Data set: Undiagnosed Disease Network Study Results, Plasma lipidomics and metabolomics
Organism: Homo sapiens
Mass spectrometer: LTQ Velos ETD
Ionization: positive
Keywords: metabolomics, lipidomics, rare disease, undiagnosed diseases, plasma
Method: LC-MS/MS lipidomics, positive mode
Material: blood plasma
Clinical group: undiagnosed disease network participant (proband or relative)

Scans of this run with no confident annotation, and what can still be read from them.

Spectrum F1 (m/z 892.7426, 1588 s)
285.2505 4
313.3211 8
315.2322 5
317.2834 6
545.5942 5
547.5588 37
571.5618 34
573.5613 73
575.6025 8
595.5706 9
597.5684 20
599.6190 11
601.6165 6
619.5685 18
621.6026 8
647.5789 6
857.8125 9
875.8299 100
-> Composition C57H98NO6+; not identified further. A better scan would help confirm this.

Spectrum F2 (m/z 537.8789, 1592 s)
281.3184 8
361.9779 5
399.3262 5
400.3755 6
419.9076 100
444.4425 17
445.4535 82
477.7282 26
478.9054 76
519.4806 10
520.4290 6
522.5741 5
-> Reads as inorganic or metal-containing ion. A better scan would help confirm this.

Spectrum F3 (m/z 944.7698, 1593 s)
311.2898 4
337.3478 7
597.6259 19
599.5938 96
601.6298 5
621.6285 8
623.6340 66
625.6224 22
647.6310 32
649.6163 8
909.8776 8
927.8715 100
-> Tentative composition C61H102NO6+.

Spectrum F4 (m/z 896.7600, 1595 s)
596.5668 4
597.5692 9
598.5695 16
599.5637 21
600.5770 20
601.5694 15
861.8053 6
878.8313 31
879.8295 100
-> Tentative composition C57H100NO6+. The selected precursor is its M+2 isotope peak.

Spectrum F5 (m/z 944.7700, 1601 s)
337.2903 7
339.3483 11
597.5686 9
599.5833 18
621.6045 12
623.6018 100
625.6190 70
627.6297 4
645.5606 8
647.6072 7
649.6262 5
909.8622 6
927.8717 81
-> Tentative composition C61H102NO6+.

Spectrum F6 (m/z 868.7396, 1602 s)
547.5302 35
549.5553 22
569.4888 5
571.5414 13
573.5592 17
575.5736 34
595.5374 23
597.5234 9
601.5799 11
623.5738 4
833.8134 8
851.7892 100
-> Tentative composition C55H98NO6+. A better scan would help confirm this.

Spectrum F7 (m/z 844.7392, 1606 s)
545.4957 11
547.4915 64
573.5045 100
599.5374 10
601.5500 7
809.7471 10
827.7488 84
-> Tentative composition C53H98NO6+.

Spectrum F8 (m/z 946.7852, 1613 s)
599.5067 22 C42H65NO+•
623.5362 16
625.5573 53 C42H73O3+
627.5701 12 C42H75O3+
647.5410 12 C44H71O3+
649.5560 17 C44H73O3+
651.5376 17 C43H71O4+
911.8155 7
929.7905 100
-> Composition C61H104NO6+; not identified further. Likely class: Glycerolipids.

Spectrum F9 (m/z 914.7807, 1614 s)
95.0853 7 C7H11+
109.1014 4 C8H13+
121.1011 5 C9H13+
135.1170 5 C10H15+
265.2529 14 C18H33O+
603.5348 100 C39H71O4+
-> Tentative composition C57H104NO7+.

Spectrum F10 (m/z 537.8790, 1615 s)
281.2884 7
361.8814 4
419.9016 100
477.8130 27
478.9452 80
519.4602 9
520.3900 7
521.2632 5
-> Reads as inorganic or metal-containing ion. A better scan would help confirm this.

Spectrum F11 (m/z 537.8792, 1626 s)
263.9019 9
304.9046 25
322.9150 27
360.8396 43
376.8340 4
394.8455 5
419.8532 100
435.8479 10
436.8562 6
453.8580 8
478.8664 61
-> Reads as inorganic or metal-containing ion.

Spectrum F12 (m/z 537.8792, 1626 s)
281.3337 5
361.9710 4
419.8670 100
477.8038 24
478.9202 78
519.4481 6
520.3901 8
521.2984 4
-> Reads as inorganic or metal-containing ion. A better scan would help confirm this.

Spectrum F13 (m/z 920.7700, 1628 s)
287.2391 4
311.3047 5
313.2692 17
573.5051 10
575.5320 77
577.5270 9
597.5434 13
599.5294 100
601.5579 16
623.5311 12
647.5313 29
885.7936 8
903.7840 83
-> Tentative composition C59H102NO6+.

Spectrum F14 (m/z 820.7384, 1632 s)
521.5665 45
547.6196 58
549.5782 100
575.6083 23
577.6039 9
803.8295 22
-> Tentative composition C51H98NO6+. A better scan would help confirm this.

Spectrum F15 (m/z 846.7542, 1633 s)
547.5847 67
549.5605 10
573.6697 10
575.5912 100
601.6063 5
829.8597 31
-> Composition C53H100NO6+; not identified further. A better scan would help confirm this. Much of the strong signal is not assigned to this ion.

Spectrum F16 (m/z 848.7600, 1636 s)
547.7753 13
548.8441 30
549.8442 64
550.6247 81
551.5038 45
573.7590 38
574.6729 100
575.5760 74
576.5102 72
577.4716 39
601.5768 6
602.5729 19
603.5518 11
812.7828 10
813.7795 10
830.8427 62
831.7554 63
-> Tentative composition C53H100NO6+. The selected precursor is its M+2 isotope peak.

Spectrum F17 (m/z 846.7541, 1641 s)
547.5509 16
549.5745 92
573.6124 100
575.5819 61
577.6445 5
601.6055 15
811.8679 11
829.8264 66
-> Composition C53H100NO6+; not identified further. A better scan would help confirm this.

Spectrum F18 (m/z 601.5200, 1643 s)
93.0696 21 C7H9+
95.0853 71 C7H11+
97.1009 19 C7H13+
107.0854 20 C8H11+
109.1011 49 C8H13+
111.1167 10 C8H15+
119.0855 8 C9H11+
121.1011 37 C9H13+
123.1168 28 C9H15+
133.1011 13 C10H13+
135.1169 34 C10H15+
137.1326 13 C10H17+
147.1170 10 C11H15+
149.1325 19 C11H17+
161.1326 12 C12H17+
163.1482 13 C12H19+
175.1481 9 C13H19+
245.2267 8 C18H29+
247.2422 9 C18H31+
263.2372 23 C18H31O+
265.2527 17 C18H33O+
601.5178 100 precursor
-> Ion C39H69O4+, likely [M+H-H2O]+ of C39H70O5; structure open.

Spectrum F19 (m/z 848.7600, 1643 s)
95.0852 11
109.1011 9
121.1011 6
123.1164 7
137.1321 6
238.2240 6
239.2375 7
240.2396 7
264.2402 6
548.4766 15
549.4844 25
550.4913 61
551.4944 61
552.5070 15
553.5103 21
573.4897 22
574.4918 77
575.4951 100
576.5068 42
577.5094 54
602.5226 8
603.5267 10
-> Composition C53H100NO6+; not identified further. The selected precursor is its M+2 isotope peak.

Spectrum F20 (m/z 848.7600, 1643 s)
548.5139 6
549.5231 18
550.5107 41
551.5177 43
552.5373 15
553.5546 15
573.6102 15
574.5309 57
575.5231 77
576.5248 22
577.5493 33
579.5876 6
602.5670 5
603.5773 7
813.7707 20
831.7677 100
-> Tentative composition C53H100NO6+. The selected precursor is its M+2 isotope peak.

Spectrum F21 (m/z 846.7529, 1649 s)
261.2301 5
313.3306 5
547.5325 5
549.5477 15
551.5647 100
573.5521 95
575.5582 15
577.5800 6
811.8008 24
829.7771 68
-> Tentative composition C53H100NO6+. A better scan would help confirm this.

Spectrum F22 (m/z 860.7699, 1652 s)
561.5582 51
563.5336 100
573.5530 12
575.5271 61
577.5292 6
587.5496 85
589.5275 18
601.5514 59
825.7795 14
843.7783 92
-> Composition C54H102NO6+; not identified further. A better scan would help confirm this.
